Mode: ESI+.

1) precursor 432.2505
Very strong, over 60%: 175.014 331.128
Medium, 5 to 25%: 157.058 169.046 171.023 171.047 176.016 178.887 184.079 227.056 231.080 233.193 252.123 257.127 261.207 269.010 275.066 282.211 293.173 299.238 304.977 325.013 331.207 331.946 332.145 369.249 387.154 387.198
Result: Ion formula probably C24H30N7O+. Much of the strong signal is not assigned to this ion. RT = 5.3 min

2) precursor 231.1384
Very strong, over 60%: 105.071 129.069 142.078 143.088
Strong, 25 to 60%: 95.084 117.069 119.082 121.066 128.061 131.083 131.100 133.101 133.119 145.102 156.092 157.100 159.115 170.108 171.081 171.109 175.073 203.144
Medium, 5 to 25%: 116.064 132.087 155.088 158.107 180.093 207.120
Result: The ion is C15H19O2+. Much of the strong signal is not assigned to this ion. RT = 5.3 min

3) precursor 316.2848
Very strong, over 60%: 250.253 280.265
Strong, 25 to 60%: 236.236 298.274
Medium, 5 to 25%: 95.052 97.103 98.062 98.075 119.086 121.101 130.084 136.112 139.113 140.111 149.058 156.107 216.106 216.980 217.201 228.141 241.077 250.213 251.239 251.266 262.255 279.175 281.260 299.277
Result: Losses from the precursor: H2O to 298.274, 2 H2O to 280.265, 3 H2O to 262.255. Formula candidates: C18H38NO3+ 0.87. The first would be C18H37NO3 as [M+H]+. Under C18H38NO3+: fragments: 298.274 C18H36NO2+, 280.265 C18H34NO+, 262.255 C18H32N+, 251.239 C17H31O+, 250.253 C17H32N+, 236.236 C16H30N+, 139.113 C9H15O+, 136.112 C9H14N+, 121.101 C9H13+, 119.086 C9H11+. RT = 5.3 min

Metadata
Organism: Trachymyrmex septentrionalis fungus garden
Instrument: maXis
Extract: dichloromethane-methanol 2:1
Latitude and longitude as deposited: 35.88 N, 78.76 W
Material: fungus garden
Method: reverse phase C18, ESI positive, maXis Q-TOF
Project: IIN - Fungus-growing T. septentrionalis Gardens Extracts LC-MS/MS
Keywords: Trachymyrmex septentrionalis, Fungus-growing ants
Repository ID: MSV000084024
